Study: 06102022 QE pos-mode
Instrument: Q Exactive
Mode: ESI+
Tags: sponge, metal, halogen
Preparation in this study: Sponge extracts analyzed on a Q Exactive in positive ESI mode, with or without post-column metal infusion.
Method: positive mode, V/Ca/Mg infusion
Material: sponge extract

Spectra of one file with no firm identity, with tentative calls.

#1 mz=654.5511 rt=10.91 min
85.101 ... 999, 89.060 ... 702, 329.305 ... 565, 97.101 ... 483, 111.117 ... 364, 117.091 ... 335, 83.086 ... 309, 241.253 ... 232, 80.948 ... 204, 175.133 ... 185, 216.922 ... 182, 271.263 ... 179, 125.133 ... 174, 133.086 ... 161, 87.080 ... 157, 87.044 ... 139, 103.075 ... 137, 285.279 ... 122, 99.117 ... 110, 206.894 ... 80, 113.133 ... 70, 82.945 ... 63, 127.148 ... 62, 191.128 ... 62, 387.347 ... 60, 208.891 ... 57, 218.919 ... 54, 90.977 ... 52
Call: Ion C35H76NO9+, likely [M+NH4]+ of C35H72O9; structure open. Confidence 0.84.
Candidates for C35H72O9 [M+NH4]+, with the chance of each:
  CCCCCCCCCCCCCCOCCOCCOCCOC(C)COC(C)COC(C)COC(C)COC(C)CO (in silico): 0.12
  not listed: 0.88
Annotated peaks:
  83.086: C6H11+
  85.101: C6H13+
  87.044: C4H7O2+
  87.080: C5H11O+
  97.101: C7H13+
  99.117: C7H15+
  103.075: C5H11O2+
  111.117: C8H15+
  113.133: C8H17+
  117.091: C6H13O2+
  125.133: C9H17+
  127.148: C9H19+
  175.133: C9H19O3+
  191.128: C9H19O4+
  241.253: C16H33O+
  271.263: C17H35O2+
  285.279: C18H37O2+
  329.305: C20H41O3+

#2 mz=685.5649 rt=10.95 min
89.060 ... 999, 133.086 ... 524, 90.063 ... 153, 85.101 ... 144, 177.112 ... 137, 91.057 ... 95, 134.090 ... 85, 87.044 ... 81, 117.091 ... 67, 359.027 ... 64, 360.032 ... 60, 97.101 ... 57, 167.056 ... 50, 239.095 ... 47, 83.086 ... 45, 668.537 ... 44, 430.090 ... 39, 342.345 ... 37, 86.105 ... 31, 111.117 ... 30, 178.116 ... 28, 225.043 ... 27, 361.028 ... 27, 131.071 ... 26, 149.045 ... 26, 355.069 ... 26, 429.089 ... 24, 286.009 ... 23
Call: Best ion formula, uncertain: C36H78NO10+. The selected precursor is its M+1 isotope peak. Confidence 0.60.

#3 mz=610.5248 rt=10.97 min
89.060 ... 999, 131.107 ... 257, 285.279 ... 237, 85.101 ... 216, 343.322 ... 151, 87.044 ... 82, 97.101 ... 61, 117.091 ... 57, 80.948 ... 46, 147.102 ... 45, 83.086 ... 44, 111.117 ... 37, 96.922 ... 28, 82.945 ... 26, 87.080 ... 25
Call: Best ion formula, uncertain: C33H72NO8+. Confidence 0.66.
Candidates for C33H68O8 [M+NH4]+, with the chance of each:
  CCCCCCCCCCCCCCOCC(C)OCC(C)OCC(C)OCC(C)OCC(C)OCCOCCO: 0.11
  CCCCCCCCCCCCCCOCCOCCOC(C)COC(C)COC(C)COC(C)COC(C)CO (in silico): 0.03
  not listed: 0.86
Annotated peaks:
  83.086: C6H11+
  85.101: C6H13+
  87.044: C4H7O2+
  97.101: C7H13+
  117.091: C6H13O2+
  131.107: C7H15O2+
  147.102: C7H15O3+
  285.279: C18H37O2+

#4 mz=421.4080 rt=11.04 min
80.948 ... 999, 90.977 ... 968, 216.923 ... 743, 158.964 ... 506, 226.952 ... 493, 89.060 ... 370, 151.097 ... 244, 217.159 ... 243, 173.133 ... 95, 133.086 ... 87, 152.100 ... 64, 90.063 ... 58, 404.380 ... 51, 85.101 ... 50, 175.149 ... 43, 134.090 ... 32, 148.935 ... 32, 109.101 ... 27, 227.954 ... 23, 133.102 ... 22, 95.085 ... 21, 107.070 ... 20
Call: The ion is C24H54NO4+. The selected precursor is its M+1 isotope peak.

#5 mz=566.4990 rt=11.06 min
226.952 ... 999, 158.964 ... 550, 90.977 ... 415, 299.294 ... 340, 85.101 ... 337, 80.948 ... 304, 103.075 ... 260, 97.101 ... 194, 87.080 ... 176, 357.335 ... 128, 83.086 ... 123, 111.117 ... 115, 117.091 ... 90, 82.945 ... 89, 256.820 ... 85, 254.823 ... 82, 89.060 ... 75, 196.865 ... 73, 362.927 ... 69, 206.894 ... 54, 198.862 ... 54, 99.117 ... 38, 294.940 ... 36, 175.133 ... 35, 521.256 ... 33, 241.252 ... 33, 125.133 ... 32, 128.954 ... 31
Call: By mass alone: 117.091 C6H13O2+, 111.117 C8H15+, 103.075 C5H11O2+, 97.101 C7H13+, 89.060 C4H9O2+, 87.080 C5H11O+, 85.101 C6H13+, 83.086 C6H11+.

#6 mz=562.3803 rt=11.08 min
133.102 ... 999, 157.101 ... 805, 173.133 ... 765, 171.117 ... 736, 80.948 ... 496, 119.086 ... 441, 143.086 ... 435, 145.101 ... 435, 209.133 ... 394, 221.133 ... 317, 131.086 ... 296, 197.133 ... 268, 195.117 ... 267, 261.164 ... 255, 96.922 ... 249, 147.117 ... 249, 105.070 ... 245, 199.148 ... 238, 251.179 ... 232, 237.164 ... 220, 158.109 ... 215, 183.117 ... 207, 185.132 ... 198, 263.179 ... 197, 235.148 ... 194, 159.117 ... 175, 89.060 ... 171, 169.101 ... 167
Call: By mass alone: 173.133 C13H17+, 171.117 C13H15+, 169.101 C13H13+, 159.117 C12H15+, 157.101 C12H13+, 147.117 C11H15+, 145.101 C11H13+, 143.086 C11H11+, 133.102 C10H13+, 131.086 C10H11+, 119.086 C9H11+, 105.070 C8H9+, 89.060 C4H9O2+. Often a marker: 89.060 (polyethylene glycol unit); isomers are possible.

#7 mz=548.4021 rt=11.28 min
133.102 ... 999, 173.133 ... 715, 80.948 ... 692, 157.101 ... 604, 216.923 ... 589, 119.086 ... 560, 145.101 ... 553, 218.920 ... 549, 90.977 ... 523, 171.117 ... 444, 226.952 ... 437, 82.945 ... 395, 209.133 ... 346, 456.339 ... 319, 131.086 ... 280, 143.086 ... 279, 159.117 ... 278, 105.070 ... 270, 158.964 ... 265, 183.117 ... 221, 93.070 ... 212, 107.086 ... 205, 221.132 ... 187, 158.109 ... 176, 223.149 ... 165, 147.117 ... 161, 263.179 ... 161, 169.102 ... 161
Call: By mass alone: 173.133 C13H17+, 171.117 C13H15+, 169.102 C13H13+, 159.117 C12H15+, 157.101 C12H13+, 147.117 C11H15+, 145.101 C11H13+, 143.086 C11H11+, 133.102 C10H13+, 131.086 C10H11+, 119.086 C9H11+, 107.086 C8H11+, 105.070 C8H9+, 93.070 C7H9+.

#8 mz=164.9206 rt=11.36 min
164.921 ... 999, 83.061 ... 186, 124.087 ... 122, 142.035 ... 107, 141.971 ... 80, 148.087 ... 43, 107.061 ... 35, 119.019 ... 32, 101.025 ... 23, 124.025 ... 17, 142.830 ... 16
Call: Not annotated.

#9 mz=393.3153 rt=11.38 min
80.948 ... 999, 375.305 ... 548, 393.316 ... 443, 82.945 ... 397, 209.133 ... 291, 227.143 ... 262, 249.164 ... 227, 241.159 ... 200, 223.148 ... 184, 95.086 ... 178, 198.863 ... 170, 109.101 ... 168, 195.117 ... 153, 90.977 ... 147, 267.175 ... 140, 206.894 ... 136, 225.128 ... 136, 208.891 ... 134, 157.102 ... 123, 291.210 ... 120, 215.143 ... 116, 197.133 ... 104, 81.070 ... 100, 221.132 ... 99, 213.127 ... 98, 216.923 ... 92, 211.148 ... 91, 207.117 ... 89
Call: Best ion formula, uncertain: C28H41O+. Confidence 0.58.
Candidates, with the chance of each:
  ergosta-7,9(11),22-trien-3beta,5beta,6beta-triol, CC(C)C(C)C=CC(C)C1CCC2C3=CC(O)C4(O)CC(O)CCC4(C)C3=CCC21C as [M+H-2H2O]+: 0.18
  Citreoanthrasteroide B, Cc1c2c(cc3c1CC(O)CC3)C1CCC(C(C)C=CC(C)C(C)C)C1(C)C=C2 as [M+H]+: 0.11
  Gargalol A, CC(C)C(C)C=CC(C)C1CCC2C3=CC(O)C45OC4C(O)CCC5(C)C3CCC21C as [M+H-2H2O]+: 0.05
  CC(C)C(C)C=CC(C)C1CCC2C3=C(C=CC21C)C1(C)CCC(O)C=C1C=C3 as [M+H]+: 0.05
  not listed: 0.61
Annotated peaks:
  81.070: C6H9+
  95.086: C7H11+
  109.101: C8H13+
  157.102: C12H13+
  195.117: C15H15+
  197.133: C15H17+
  207.117: C16H15+
  209.133: C16H17+
  211.148: C16H19+
  213.127: C15H17O+
  215.143: C15H19O+
  223.148: C17H19+
  225.128: C16H17O+
  227.143: C16H19O+
  241.159: C17H21O+
  249.164: C19H21+
  267.175: C19H23O+
  291.210: C22H27+
  375.305: C28H39+
  393.316: C28H41O+ precursor

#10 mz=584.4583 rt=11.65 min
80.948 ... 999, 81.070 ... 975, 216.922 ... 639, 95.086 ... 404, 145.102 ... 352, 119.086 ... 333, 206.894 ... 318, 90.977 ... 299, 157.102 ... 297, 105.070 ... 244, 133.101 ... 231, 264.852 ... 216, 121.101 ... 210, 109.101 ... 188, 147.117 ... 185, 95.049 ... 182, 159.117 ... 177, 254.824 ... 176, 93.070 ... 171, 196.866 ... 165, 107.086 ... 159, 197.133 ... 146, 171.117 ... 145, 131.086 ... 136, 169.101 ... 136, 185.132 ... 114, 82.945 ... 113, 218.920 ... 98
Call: By mass alone: 171.117 C13H15+, 169.101 C13H13+, 159.117 C12H15+, 157.102 C12H13+, 147.117 C11H15+, 145.102 C11H13+, 133.101 C10H13+, 131.086 C10H11+, 121.101 C9H13+, 119.086 C9H11+, 109.101 C8H13+, 107.086 C8H11+, 105.070 C8H9+, 95.086 C7H11+, 95.049 C6H7O+, 93.070 C7H9+, 81.070 C6H9+.

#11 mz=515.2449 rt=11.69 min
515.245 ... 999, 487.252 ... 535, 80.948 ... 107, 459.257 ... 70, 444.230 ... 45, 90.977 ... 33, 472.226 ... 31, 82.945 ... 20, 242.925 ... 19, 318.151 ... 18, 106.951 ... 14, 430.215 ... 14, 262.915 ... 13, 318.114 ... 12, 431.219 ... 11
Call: Best ion formula, uncertain: C33H31N4O2+. Confidence 0.71.
Annotated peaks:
  487.252: C32H31N4O+
  515.245: C33H31N4O2+ precursor

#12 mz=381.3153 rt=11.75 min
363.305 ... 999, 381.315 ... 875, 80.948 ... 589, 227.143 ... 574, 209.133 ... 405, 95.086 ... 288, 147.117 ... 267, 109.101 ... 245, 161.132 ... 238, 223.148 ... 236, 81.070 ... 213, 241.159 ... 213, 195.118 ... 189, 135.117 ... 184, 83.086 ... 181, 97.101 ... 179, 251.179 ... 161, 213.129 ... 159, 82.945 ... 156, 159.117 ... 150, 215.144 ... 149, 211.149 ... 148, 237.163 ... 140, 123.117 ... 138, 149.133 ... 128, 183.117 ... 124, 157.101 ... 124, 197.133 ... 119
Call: Best ion formula, uncertain: C27H41O+. Confidence 0.84.
Candidates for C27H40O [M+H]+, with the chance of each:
  C=C1C(=CC=C2CCCC3(C)C2CCC3C(C)CC=CC=O)CC(C)CC1C: 0.13
  C=C1CCCCC1=CC=C1CCCC2(C)C1CCC2C(C)CC#CC(C)(C)O: 0.07
  C=C(C)C=CCC(C)C1CCC2C3CC=C4CC(O)CCC4(C)C3=CCC12C: 0.07
  C=C1CCCCC1=CC=C1CCCC2(C)C1CCC2C(C)CCC(=O)C1CC1: 0.04
  not listed: 0.69
Annotated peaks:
  81.070: C6H9+
  83.086: C6H11+
  95.086: C7H11+
  97.101: C7H13+
  109.101: C8H13+
  123.117: C9H15+
  135.117: C10H15+
  147.117: C11H15+
  149.133: C11H17+
  157.101: C12H13+
  159.117: C12H15+
  161.132: C12H17+
  183.117: C14H15+
  195.118: C15H15+
  197.133: C15H17+
  209.133: C16H17+
  211.149: C16H19+
  213.129: C15H17O+
  215.144: C15H19O+
  223.148: C17H19+
  227.143: C16H19O+
  237.163: C18H21+
  241.159: C17H21O+
  251.179: C19H23+
  363.305: C27H39+
  381.315: C27H41O+ precursor

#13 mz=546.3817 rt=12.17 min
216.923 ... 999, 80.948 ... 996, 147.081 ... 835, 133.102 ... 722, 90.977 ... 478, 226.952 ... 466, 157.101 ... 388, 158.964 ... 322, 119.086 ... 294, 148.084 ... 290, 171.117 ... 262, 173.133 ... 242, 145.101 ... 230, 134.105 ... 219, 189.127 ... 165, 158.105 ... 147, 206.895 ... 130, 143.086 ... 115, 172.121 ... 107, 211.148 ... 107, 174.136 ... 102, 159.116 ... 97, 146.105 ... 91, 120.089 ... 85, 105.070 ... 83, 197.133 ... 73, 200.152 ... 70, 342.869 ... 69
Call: By mass alone: 173.133 C13H17+, 171.117 C13H15+, 157.101 C12H13+, 145.101 C11H13+, 143.086 C11H11+, 133.102 C10H13+, 119.086 C9H11+, 105.070 C8H9+.

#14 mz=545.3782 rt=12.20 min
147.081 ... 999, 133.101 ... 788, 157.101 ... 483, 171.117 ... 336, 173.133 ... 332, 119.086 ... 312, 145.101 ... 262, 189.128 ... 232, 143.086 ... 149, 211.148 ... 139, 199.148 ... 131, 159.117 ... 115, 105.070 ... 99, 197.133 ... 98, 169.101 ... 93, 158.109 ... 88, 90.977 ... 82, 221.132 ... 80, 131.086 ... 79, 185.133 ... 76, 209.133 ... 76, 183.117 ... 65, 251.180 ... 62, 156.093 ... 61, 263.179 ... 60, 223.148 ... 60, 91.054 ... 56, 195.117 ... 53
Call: Candidate ion formulas, none certain: C40H49O+, score 0.78. Top candidate: [M+H]+ of C40H48O. Under C40H49O+: peaks explained: 263.179 C20H23+, 251.180 C19H23+, 223.148 C17H19+, 221.132 C17H17+, 211.148 C16H19+, 209.133 C16H17+, 199.148 C15H19+, 197.133 C15H17+, 195.117 C15H15+, 189.128 C13H17O+, 185.133 C14H17+, 183.117 C14H15+, 173.133 C13H17+, 171.117 C13H15+, 169.101 C13H13+, 159.117 C12H15+, 157.101 C12H13+, 147.081 C10H11O+, 145.101 C11H13+, 143.086 C11H11+, 133.101 C10H13+, 131.086 C10H11+, 119.086 C9H11+, 105.070 C8H9+, 91.054 C7H7+.

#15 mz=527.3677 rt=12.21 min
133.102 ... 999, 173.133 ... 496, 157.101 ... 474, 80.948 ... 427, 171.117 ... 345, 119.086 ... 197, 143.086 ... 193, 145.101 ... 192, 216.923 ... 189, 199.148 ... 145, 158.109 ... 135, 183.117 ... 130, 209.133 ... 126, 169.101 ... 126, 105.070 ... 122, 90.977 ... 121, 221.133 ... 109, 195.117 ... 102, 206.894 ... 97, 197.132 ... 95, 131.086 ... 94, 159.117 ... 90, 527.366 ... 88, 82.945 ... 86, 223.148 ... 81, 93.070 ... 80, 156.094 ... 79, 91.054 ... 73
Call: Candidate ion formulas, none certain: C40H47+, score 0.65. Under C40H47+: main product ions: 223.148 C17H19+, 221.133 C17H17+, 209.133 C16H17+, 199.148 C15H19+, 197.132 C15H17+, 195.117 C15H15+, 183.117 C14H15+, 173.133 C13H17+, 171.117 C13H15+, 169.101 C13H13+, 159.117 C12H15+, 157.101 C12H13+, 145.101 C11H13+, 143.086 C11H11+, 133.102 C10H13+, 131.086 C10H11+, 119.086 C9H11+, 105.070 C8H9+, 93.070 C7H9+, 91.054 C7H7+.

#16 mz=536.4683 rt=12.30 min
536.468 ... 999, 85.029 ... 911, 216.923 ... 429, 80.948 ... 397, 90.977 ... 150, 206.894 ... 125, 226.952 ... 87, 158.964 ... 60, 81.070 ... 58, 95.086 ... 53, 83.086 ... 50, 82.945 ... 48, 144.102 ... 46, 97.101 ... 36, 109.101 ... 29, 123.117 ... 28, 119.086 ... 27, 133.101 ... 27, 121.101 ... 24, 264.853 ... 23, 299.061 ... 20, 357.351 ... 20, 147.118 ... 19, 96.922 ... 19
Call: By mass alone: 144.102 C7H14NO2+, 95.086 C7H11+, 85.029 C4H5O2+, 83.086 C6H11+, 81.070 C6H9+.

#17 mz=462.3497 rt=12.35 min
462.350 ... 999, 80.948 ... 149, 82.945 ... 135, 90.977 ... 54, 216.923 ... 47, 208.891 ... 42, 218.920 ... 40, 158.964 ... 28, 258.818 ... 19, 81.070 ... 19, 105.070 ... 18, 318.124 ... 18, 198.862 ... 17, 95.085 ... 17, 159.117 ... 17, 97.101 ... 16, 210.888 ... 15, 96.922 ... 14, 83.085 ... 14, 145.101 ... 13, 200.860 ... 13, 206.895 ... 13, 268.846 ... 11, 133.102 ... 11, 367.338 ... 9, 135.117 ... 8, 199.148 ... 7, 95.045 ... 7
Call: By mass alone: 159.117 C12H15+, 145.101 C11H13+, 135.117 C10H15+, 133.102 C10H13+, 105.070 C8H9+, 97.101 C7H13+, 95.085 C7H11+, 83.085 C6H11+, 81.070 C6H9+.

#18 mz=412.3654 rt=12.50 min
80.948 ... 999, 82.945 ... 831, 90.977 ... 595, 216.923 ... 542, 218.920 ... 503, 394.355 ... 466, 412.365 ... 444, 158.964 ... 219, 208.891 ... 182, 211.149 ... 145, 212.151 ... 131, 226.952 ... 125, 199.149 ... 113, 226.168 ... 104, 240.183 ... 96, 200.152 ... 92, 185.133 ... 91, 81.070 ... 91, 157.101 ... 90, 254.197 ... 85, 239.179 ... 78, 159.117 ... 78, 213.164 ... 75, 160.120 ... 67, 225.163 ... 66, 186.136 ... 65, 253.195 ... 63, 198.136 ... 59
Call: Losses from the precursor: H2O to 394.355. By mass alone: 159.117 C12H15+, 157.101 C12H13+, 81.070 C6H9+.

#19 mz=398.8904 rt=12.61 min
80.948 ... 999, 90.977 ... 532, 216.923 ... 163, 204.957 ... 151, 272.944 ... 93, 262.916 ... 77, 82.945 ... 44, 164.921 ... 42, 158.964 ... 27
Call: Likely inorganic or metal-containing ion. Confidence 0.80.
